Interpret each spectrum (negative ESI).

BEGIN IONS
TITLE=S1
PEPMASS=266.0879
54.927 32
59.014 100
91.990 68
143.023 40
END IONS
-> Ion formula C9H16NO8-; adduct and structure open. A better scan would help confirm this. Confidence 0.98. RT = 451 s CE 53.
Peak assignments: 59.014 = C2H3O2-; 143.023 = C5H5NO4-•

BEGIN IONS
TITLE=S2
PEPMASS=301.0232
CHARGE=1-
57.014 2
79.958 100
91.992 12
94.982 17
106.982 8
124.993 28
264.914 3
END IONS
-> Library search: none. Tentative formulas, best first: C8H13O10S- (35% of fragment height). RT = 454 s CE 53.

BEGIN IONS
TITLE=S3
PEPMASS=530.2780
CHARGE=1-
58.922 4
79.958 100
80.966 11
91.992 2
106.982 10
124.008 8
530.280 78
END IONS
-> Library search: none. Tentative formulas, best first: C26H44NO8S- (42% of fragment height). RT = 454 s CE 53.

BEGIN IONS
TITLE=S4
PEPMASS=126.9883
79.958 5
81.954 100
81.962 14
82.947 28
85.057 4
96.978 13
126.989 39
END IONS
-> Likely inorganic or metal-containing ion. Confidence 0.80. The spectrum may be mixed. RT = 454 s CE 53.

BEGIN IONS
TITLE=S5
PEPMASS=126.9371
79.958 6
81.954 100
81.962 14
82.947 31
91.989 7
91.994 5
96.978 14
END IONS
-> Likely inorganic or metal-containing ion. Confidence 0.80. The spectrum may be mixed. RT = 454 s CE 53.

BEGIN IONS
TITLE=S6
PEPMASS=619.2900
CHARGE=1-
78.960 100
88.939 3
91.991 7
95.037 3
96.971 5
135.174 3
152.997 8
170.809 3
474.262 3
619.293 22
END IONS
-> A weak lead: LPI 20:4, C29H49O12P, [M-H]-. Confidence 0.55. RT = 454 s CE 53.
Peak assignments: 78.960 = O3P-; 96.971 = H2O4P-; 152.997 = C3H6O5P-; 619.293 = C29H48O12P- precursor

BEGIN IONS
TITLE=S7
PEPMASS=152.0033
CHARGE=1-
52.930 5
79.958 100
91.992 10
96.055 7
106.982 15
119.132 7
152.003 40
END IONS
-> Likely inorganic or metal-containing ion. Confidence 0.80. RT = 455 s CE 53.

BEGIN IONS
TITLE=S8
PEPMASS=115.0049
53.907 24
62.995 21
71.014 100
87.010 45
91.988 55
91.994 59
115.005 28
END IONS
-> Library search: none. Formula: undetermined. Neutral losses: CO to 87.010, CO2 to 71.014. Small ions: 71.014 C3H3O2-. RT = 457 s CE 53.

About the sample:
Sample origin: Mus musculus
Mass spectrometer: Thermo Q Exactive Orbitrap
Preparation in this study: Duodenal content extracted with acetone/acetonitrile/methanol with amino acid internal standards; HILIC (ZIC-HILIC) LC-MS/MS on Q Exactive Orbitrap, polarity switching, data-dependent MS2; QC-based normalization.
Dose: 3 µg per mouse
Material: duodenum intestinal content
Time: 4 h after injection
Treatment: intracerebroventricular leptin
Sample: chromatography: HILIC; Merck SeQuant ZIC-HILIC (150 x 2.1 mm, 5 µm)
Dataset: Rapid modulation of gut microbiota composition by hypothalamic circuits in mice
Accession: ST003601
